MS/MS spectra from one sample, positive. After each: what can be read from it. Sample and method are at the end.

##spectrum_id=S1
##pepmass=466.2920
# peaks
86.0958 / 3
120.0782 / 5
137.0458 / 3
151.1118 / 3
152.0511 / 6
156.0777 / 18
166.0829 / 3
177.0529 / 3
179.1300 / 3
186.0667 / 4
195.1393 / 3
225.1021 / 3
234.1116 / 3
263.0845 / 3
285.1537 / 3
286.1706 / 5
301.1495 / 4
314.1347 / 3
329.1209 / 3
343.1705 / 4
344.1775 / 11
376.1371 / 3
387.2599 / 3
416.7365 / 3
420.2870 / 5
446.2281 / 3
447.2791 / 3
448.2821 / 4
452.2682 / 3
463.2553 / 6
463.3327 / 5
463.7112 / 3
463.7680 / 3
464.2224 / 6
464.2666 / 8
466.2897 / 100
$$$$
Losses from the precursor: H2O to 448.2821, CH2O2 to 420.2870. Fragments with one fitting formula: 151.1118 C10H15O+, 137.0458 C5H5N4O+, 86.0958 C5H12N+. It comes off at 3.6 min.

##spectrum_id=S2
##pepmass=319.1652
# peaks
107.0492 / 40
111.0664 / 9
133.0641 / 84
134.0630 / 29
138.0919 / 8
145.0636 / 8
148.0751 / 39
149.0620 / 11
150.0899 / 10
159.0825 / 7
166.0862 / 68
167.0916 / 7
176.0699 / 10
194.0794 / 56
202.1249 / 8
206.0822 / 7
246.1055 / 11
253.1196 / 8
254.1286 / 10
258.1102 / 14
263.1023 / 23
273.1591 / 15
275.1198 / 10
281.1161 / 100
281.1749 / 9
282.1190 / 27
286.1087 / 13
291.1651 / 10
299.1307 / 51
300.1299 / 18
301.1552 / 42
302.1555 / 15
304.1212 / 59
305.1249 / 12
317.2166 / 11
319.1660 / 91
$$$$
Best ion formula, uncertain: C17H23N2O4+. This scan alone may not settle the call. It comes off at 3.6 min.

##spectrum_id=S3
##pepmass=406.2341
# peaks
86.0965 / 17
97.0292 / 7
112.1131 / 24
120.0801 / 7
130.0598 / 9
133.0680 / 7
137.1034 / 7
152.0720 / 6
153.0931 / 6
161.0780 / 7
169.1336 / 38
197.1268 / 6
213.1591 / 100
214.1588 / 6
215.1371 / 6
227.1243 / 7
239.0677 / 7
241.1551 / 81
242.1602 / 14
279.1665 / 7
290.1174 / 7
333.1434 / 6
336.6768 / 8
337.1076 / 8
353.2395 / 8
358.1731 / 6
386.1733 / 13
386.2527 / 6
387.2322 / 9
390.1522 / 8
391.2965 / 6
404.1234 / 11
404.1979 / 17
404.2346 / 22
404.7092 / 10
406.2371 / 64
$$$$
Fragments with one fitting formula: 169.1336 C9H17N2O+, 120.0801 C8H10N+, 86.0965 C5H12N+. It comes off at 3.6 min.

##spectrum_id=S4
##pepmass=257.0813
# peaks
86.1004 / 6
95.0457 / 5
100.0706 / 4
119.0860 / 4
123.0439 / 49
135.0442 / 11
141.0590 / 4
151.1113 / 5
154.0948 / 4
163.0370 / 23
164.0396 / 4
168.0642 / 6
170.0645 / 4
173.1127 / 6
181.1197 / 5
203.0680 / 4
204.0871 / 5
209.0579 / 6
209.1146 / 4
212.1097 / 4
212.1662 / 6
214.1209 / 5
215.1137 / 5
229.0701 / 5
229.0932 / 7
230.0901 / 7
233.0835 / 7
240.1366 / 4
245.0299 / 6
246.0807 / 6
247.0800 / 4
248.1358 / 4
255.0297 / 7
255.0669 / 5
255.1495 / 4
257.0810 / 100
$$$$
C15H13O4+; most likely C15H12O4 as [M+H]+. No structure assigned. It comes off at 3.6 min.

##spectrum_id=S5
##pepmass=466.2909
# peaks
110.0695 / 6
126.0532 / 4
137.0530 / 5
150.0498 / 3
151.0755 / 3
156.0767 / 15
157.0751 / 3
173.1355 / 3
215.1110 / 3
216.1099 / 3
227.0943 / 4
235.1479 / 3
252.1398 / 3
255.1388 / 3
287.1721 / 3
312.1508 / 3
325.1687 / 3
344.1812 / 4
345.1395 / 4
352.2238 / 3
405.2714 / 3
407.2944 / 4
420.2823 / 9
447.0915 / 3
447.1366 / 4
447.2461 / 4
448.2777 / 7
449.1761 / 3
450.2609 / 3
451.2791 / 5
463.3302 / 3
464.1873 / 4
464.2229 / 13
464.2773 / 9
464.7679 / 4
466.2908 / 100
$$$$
Best ion formula, uncertain: C24H40N3O6+. It comes off at 3.6 min.

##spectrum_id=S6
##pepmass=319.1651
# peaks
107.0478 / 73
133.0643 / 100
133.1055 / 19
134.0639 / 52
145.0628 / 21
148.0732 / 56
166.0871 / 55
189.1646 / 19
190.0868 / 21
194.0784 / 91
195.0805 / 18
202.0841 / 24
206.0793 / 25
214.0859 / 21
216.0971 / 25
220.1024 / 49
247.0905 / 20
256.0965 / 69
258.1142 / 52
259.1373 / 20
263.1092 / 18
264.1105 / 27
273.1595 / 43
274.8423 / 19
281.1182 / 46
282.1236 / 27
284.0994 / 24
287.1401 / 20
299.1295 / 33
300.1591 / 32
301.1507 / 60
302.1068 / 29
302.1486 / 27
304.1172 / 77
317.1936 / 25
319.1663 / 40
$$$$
C17H23N2O4+; most likely C17H22N2O4 as [M+H]+. No structure assigned. It comes off at 3.6 min.

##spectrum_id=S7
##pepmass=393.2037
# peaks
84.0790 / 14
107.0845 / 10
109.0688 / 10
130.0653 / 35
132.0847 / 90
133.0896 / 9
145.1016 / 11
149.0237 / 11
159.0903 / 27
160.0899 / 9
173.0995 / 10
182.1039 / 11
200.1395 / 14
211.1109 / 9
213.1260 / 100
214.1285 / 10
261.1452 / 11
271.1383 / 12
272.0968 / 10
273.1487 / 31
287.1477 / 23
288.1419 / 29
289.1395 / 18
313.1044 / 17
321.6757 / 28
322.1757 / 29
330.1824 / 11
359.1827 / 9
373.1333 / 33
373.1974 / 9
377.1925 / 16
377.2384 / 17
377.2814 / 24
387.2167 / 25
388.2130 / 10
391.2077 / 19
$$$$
Fragments with one fitting formula: 145.1016 C11H13+, 130.0653 C9H8N+. It comes off at 3.6 min.

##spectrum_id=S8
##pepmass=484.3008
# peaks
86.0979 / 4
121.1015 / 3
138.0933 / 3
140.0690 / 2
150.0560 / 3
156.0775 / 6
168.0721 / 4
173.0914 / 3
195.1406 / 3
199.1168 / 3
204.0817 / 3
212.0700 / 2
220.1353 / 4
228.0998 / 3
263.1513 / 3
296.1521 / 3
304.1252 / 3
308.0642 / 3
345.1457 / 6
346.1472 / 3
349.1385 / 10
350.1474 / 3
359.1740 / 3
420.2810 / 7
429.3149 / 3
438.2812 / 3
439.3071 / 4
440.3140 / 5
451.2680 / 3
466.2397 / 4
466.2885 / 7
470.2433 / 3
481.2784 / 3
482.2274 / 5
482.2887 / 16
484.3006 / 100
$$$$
Losses from the precursor: H2O to 466.2885. Fragments with one fitting formula: 173.0914 C7H13N2O3+, 121.1015 C9H13+. It comes off at 3.6 min.

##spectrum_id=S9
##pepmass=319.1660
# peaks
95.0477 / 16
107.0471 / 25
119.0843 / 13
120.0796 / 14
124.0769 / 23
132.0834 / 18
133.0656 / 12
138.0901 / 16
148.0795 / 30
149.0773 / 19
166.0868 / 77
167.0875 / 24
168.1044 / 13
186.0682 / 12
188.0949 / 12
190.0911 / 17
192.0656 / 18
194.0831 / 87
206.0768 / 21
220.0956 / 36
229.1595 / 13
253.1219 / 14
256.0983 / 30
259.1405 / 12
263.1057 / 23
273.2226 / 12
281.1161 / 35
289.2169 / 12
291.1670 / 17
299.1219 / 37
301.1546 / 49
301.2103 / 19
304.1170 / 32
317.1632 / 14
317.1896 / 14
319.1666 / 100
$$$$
Best ion formula, uncertain: C17H23N2O4+. This scan alone may not settle the call. It comes off at 3.6 min.

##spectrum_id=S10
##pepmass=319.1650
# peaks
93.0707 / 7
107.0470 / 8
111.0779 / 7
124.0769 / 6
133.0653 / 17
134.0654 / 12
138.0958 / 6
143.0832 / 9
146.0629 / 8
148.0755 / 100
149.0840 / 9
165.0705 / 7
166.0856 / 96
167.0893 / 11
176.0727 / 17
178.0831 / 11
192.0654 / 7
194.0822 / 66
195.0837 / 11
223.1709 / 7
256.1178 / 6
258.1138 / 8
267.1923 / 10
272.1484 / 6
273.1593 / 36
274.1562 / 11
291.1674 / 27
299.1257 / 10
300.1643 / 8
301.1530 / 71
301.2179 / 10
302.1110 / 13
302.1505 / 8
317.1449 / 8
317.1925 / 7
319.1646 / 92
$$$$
C17H23N2O4+; most likely C17H22N2O4 as [M+H]+. No structure assigned. This scan alone may not settle the call. It comes off at 3.6 min.
Peak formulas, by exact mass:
  93.0707 = C7H9+
  133.0653 = C9H9O+ (loss of C8H14N2O3)
  148.0755 = C9H10NO+ (loss of C8H13NO3)
  165.0705 = C13H9+ (loss of C4H14N2O4)
  166.0856 = C9H12NO2+ (loss of C8H11NO2)
  192.0654 = C10H10NO3+ (loss of C7H13NO)
  273.1593 = C16H21N2O2+ (loss of CH2O2)
  301.1530 = C17H21N2O3+ (loss of H2O)
  319.1646 = C17H23N2O4+ precursor
Structure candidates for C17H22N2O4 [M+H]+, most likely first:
  CCc1c(Cc2[nH]c(C(=O)O)c(C)c2CC)[nH]c(C(=O)O)c1C (0.17)
  not listed (0.83)

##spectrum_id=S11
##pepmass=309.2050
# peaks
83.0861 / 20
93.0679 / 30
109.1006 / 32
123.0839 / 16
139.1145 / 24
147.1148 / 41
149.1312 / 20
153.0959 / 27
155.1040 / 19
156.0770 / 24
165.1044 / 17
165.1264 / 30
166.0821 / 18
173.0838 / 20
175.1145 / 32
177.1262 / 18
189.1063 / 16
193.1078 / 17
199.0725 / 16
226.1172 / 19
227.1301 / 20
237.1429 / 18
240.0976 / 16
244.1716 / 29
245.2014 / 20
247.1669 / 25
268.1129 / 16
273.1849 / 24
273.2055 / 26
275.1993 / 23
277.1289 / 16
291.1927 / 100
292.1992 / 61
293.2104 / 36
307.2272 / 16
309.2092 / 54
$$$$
Fragments with one fitting formula: 109.1006 C8H13+, 83.0861 C6H11+. It comes off at 3.6 min.

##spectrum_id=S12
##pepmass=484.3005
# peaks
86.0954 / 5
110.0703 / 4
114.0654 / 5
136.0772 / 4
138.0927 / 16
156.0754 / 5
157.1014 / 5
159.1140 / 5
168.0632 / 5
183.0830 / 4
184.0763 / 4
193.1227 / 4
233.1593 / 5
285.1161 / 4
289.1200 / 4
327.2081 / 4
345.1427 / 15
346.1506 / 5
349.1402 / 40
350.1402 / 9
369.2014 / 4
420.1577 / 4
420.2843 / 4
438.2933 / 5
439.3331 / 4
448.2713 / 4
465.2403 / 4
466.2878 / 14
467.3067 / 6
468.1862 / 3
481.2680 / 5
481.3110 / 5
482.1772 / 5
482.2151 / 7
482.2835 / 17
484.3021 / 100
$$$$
Losses from the precursor: H2O to 466.2878, CH2O2 to 438.2933. Fragments with one fitting formula: 157.1014 C12H13+, 114.0654 C4H8N3O+. It comes off at 3.6 min.

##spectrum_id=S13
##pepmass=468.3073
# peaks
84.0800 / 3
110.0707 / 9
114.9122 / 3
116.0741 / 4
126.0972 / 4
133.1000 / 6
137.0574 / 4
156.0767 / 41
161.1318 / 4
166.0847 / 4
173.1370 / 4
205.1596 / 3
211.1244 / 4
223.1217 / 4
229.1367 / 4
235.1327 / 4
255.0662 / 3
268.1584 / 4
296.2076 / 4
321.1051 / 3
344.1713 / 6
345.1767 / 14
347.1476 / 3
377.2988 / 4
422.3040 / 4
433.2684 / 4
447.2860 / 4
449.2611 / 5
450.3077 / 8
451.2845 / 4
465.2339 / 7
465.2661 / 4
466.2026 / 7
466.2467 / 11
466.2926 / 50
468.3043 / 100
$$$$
Best ion formula, uncertain: C24H42N3O6+. It comes off at 3.7 min.

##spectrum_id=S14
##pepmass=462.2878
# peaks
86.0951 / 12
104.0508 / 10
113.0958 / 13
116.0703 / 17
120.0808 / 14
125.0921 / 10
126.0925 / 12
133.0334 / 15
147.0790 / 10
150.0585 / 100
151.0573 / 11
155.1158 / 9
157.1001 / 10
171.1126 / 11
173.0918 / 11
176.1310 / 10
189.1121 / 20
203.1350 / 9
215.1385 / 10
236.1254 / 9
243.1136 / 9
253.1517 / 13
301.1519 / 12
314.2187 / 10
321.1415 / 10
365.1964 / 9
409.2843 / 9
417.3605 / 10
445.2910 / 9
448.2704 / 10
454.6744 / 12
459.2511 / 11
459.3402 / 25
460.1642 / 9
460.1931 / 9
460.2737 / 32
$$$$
Ranked ion formulas (unconfirmed): C23H44NO6S+ (56% of fragment height). Fragments with one fitting formula: 173.0918 C7H13N2O3+, 171.1126 C8H15N2O2+, 120.0808 C8H10N+, 116.0703 C5H10NO2+, 113.0958 C7H13O+. It comes off at 3.7 min.

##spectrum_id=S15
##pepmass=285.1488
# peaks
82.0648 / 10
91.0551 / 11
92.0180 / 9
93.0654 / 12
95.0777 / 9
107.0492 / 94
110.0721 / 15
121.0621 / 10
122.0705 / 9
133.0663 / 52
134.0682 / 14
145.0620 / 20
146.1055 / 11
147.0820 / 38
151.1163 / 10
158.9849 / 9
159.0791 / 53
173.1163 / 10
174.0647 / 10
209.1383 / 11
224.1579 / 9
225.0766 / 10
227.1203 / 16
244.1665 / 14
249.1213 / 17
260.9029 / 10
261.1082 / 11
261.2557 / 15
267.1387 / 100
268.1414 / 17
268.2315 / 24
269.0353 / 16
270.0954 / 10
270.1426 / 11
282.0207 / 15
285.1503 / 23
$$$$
The ion is C18H21O3+. Some main peaks are unassigned, so the spectrum may be mixed. It comes off at 3.7 min.

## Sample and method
Organism: Mus musculus
Instrument: maXis
Preparation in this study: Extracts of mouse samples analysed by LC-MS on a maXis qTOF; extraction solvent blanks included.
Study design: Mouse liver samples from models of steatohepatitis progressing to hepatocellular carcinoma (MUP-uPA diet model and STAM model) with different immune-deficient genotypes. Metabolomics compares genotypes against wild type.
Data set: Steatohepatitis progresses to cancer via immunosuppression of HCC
